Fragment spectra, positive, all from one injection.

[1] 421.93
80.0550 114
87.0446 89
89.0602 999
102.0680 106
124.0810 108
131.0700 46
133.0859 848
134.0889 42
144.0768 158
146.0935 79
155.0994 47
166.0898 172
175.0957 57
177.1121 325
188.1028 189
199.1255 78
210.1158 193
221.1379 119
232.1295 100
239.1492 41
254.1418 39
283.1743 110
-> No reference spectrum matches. No formula scored well. Low-mass fragments fit 144.0768 C5H10N3O2+, 133.0859 C6H13O3+, 89.0602 C4H9O2+, 87.0446 C4H7O2+. It comes off at 4.1 min.

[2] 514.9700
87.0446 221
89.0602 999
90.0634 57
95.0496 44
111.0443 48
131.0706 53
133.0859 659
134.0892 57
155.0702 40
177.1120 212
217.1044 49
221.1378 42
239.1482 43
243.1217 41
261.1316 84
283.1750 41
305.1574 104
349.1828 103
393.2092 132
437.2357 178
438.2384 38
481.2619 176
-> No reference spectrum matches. No formula scored well. Low-mass fragments fit 133.0859 C6H13O3+, 131.0706 C6H11O3+, 89.0602 C4H9O2+, 87.0446 C4H7O2+. It comes off at 4.0 min.

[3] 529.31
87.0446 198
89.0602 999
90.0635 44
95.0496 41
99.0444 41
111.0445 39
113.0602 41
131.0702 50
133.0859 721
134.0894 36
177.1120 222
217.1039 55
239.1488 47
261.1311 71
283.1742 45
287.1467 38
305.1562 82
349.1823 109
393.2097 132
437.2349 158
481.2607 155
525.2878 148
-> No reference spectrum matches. No formula scored well. Low-mass fragments fit 133.0859 C6H13O3+, 89.0602 C4H9O2+, 87.0446 C4H7O2+. It comes off at 4.0 min.

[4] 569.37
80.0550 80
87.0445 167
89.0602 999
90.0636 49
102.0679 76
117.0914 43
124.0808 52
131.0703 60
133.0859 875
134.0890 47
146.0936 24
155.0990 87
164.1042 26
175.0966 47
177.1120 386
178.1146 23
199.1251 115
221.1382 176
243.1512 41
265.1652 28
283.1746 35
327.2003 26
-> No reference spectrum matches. No formula scored well. Low-mass fragments fit 133.0859 C6H13O3+, 131.0703 C6H11O3+, 89.0602 C4H9O2+, 87.0445 C4H7O2+. It comes off at 4.0 min.

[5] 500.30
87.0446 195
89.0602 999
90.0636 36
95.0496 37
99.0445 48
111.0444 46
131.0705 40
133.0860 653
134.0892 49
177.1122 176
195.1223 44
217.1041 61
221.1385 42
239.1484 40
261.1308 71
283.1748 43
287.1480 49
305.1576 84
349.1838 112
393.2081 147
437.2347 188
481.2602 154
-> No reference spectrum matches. No formula scored well. Low-mass fragments fit 133.0860 C6H13O3+, 89.0602 C4H9O2+, 87.0446 C4H7O2+. It comes off at 3.9 min.

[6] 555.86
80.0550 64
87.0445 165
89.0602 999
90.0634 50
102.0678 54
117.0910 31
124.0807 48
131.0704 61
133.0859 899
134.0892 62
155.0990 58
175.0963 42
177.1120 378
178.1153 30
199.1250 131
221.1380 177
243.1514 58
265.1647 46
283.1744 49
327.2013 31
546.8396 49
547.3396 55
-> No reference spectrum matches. No formula scored well. Low-mass fragments fit 133.0859 C6H13O3+, 131.0704 C6H11O3+, 89.0602 C4H9O2+, 87.0445 C4H7O2+. It comes off at 4.0 min.

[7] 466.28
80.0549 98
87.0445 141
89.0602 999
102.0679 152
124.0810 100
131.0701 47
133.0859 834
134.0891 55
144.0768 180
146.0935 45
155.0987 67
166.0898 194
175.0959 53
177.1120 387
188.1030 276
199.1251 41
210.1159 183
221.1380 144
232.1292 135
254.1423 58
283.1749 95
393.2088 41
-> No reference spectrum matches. No formula scored well. Low-mass fragments fit 144.0768 C5H10N3O2+, 133.0859 C6H13O3+, 89.0602 C4H9O2+, 87.0445 C4H7O2+. It comes off at 4.1 min.

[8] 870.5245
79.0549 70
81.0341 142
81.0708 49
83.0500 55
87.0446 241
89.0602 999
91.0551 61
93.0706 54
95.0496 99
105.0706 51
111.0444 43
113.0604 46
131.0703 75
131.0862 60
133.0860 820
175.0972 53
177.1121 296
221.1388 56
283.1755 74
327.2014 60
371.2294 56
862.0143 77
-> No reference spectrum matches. No formula scored well. Low-mass fragments fit 133.0860 C6H13O3+, 131.0862 C10H11+, 131.0703 C6H11O3+, 105.0706 C8H9+, 95.0496 C6H7O+, 93.0706 C7H9+, 89.0602 C4H9O2+, 87.0446 C4H7O2+, 81.0341 C5H5O+, 79.0549 C6H7+. It comes off at 4.1 min.

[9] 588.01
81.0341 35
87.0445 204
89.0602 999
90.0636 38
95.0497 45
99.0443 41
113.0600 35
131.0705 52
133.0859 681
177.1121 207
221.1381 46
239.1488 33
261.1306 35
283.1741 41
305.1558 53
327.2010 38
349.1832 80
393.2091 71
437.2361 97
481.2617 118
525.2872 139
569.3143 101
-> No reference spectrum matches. No formula scored well. Low-mass fragments fit 133.0859 C6H13O3+, 131.0705 C6H11O3+, 89.0602 C4H9O2+, 87.0445 C4H7O2+. It comes off at 4.1 min.

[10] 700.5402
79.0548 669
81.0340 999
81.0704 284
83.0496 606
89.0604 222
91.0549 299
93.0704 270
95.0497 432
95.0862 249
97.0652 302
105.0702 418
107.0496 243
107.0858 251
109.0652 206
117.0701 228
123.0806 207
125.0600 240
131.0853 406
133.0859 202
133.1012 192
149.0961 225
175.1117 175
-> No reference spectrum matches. No formula scored well. Low-mass fragments fit 149.0961 C10H13O+, 133.1012 C10H13+, 133.0859 C6H13O3+, 131.0853 C10H11+, 125.0600 C7H9O2+, 123.0806 C8H11O+, 117.0701 C9H9+, 109.0652 C7H9O+, 107.0858 C8H11+, 107.0496 C7H7O+, 105.0702 C8H9+, 97.0652 C6H9O+, 95.0862 C7H11+, 95.0497 C6H7O+, 93.0704 C7H9+, 91.0549 C7H7+, 89.0604 C4H9O2+, 83.0496 C5H7O+, 81.0704 C6H9+, 81.0340 C5H5O+, 79.0548 C6H7+. It comes off at 4.0 min.

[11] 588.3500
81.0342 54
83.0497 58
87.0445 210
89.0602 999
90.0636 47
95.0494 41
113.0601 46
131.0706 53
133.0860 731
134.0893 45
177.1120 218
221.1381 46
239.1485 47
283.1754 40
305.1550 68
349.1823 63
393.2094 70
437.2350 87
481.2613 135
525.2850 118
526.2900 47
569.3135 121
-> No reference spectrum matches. No formula scored well. Low-mass fragments fit 133.0860 C6H13O3+, 131.0706 C6H11O3+, 89.0602 C4H9O2+, 87.0445 C4H7O2+, 83.0497 C5H7O+, 81.0342 C5H5O+. It comes off at 4.1 min.

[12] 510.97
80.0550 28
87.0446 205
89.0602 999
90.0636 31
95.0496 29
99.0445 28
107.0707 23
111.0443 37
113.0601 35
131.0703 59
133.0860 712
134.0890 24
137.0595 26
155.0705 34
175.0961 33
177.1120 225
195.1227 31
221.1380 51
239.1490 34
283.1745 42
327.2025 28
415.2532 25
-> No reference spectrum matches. No formula scored well. Low-mass fragments fit 133.0860 C6H13O3+, 131.0703 C6H11O3+, 89.0602 C4H9O2+, 87.0446 C4H7O2+. It comes off at 4.0 min.

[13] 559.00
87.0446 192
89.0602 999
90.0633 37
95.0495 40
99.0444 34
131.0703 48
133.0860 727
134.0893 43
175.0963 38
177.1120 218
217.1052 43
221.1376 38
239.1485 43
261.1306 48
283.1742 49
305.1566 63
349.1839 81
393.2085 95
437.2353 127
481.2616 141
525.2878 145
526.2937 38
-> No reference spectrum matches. No formula scored well. Low-mass fragments fit 133.0860 C6H13O3+, 89.0602 C4H9O2+, 87.0446 C4H7O2+. It comes off at 4.0 min.

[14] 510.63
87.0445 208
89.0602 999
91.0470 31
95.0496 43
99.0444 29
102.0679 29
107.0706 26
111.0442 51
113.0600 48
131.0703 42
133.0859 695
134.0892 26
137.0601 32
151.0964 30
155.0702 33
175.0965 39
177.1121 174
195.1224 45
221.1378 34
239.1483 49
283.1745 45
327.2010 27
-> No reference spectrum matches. No formula scored well. Low-mass fragments fit 133.0859 C6H13O3+, 111.0442 C6H7O2+, 89.0602 C4H9O2+, 87.0445 C4H7O2+. It comes off at 4.0 min.

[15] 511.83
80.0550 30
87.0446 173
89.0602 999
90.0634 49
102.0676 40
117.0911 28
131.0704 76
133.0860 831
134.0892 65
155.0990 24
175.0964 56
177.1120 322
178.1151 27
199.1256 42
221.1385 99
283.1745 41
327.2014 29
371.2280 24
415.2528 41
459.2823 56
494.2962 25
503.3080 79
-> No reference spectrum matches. No formula scored well. Low-mass fragments fit 133.0860 C6H13O3+, 131.0704 C6H11O3+, 89.0602 C4H9O2+, 87.0446 C4H7O2+. It comes off at 4.0 min.

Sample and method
Source: Homo sapiens
MS platform: Q Exactive
This injection: method: Q Exactive; material: feces
Title: AMG SeedGrant
Tags: fecal, American gut, uk gut
MassIVE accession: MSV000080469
